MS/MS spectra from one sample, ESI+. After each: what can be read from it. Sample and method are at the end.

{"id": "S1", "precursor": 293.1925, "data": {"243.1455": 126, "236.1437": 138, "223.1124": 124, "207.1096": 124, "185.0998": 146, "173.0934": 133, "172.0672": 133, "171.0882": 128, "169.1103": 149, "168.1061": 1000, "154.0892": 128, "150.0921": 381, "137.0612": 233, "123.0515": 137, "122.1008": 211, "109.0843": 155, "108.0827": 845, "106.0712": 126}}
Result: No annotation. Observed at 7.0 min.

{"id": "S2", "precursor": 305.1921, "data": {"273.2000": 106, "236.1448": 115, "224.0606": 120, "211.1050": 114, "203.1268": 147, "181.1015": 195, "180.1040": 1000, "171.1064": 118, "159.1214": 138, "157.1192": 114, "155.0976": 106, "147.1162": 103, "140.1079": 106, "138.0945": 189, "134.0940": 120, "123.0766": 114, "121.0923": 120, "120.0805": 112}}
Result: Fragments with one fitting formula: 147.1162 C11H15+, 140.1079 C8H14NO+, 120.0805 C8H10N+. Observed at 7.1 min.

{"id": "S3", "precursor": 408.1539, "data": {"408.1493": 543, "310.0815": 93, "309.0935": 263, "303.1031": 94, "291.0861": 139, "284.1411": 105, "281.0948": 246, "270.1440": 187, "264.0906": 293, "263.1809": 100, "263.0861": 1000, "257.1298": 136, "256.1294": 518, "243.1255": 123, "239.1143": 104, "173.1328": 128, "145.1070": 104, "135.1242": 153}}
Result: Fragments with one fitting formula: 173.1328 C13H17+, 145.1070 C5H13N4O+. Observed at 7.1 min.

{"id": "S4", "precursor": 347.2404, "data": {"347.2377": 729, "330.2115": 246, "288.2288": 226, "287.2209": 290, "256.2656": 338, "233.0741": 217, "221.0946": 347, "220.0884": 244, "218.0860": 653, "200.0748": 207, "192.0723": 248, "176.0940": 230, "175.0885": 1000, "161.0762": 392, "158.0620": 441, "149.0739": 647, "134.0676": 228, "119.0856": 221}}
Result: Precursor loses NH3 to 330.2115, C2H4O2 to 287.2209. Fragments with one fitting formula: 119.0856 C9H11+. Observed at 7.1 min.

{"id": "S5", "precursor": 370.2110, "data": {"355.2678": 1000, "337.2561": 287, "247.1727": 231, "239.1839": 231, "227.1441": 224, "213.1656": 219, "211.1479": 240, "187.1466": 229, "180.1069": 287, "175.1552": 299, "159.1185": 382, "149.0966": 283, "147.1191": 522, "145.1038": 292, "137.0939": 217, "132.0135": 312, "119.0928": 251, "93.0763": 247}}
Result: Fragments with one fitting formula: 149.0966 C10H13O+. Observed at 7.2 min.

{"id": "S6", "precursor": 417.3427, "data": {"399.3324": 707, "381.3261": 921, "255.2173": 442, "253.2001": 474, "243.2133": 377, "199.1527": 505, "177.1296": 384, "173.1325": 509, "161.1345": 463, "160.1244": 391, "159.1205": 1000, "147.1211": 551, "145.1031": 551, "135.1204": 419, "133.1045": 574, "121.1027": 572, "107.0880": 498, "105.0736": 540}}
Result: Precursor loses H2O to 399.3324. Fragments with one fitting formula: 173.1325 C13H17+. Observed at 7.3 min.

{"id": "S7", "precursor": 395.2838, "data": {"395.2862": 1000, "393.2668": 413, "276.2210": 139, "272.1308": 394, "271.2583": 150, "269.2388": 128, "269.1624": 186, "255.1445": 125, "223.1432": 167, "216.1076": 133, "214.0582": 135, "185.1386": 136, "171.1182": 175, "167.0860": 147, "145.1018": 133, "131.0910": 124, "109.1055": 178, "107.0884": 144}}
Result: Fragments with one fitting formula: 145.1018 C11H13+. Observed at 7.3 min.

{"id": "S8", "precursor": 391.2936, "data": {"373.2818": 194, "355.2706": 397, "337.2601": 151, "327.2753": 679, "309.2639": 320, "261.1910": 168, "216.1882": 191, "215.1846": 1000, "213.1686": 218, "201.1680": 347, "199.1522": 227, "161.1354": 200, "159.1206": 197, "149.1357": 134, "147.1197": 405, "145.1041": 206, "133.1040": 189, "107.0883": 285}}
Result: Best ion formula, uncertain: C23H39N2O3+. Another ion of the same compound would help confirm this. Much of the strong signal is not assigned to this ion. Observed at 7.4 min.

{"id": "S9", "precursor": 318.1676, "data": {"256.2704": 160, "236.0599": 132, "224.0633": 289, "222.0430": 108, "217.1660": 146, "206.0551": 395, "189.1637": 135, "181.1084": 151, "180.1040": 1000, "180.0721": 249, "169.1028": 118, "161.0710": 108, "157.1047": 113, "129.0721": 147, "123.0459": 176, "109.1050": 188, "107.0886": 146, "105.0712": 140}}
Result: Unassigned. Observed at 7.5 min.

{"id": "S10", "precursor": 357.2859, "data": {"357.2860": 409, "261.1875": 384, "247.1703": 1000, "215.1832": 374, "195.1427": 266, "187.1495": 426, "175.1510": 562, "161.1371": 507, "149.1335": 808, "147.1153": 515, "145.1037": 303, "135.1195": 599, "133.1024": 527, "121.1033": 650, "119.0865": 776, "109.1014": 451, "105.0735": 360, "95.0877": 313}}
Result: Fragments with one fitting formula: 149.1335 C11H17+, 119.0865 C9H11+, 109.1014 C8H13+. Observed at 7.6 min.

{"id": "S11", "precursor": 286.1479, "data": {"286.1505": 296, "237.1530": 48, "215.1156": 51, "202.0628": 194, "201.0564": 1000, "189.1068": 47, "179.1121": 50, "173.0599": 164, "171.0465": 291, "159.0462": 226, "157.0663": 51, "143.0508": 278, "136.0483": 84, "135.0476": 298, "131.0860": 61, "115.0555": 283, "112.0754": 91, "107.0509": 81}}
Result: Candidate ion formulas, none certain: C14H24NO3S+ (score 0.22, explains 59%). Observed at 7.6 min.

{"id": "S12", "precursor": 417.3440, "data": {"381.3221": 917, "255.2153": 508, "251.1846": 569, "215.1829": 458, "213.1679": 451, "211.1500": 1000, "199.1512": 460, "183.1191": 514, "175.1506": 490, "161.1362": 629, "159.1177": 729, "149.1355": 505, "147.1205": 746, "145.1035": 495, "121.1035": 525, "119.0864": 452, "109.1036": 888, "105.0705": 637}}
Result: Precursor loses 2 H2O to 381.3221. Fragments with one fitting formula: 119.0864 C9H11+, 105.0705 C8H9+. Observed at 7.7 min.

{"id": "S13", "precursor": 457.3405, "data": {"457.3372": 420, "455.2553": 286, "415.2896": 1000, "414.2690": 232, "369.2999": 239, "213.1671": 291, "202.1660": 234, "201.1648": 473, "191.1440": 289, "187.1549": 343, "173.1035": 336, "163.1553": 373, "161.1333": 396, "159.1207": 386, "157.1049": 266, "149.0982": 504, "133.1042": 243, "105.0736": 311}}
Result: The ion is C28H45N2O3+. A better scan would help confirm this. Much of the strong signal is not assigned to this ion. Observed at 7.8 min.

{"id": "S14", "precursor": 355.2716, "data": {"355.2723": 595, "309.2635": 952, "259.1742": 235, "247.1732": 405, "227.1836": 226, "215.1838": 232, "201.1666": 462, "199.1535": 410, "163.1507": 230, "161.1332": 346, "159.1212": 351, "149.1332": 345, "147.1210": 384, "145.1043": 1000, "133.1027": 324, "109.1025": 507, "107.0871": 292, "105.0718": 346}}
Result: Fragments with one fitting formula: 161.1332 C12H17+, 149.1332 C11H17+. Observed at 7.9 min.

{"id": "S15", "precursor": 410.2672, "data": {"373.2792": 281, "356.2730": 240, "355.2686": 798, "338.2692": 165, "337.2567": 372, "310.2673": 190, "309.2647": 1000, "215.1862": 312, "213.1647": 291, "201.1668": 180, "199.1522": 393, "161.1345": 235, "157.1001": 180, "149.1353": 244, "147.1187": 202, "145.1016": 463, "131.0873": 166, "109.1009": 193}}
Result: Fragments with one fitting formula: 145.1016 C11H13+, 109.1009 C8H13+. Observed at 8.0 min.

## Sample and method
Listed for the study as a whole: Homo sapiens, Rattus norvegicus
Instrument: maXis
Preparation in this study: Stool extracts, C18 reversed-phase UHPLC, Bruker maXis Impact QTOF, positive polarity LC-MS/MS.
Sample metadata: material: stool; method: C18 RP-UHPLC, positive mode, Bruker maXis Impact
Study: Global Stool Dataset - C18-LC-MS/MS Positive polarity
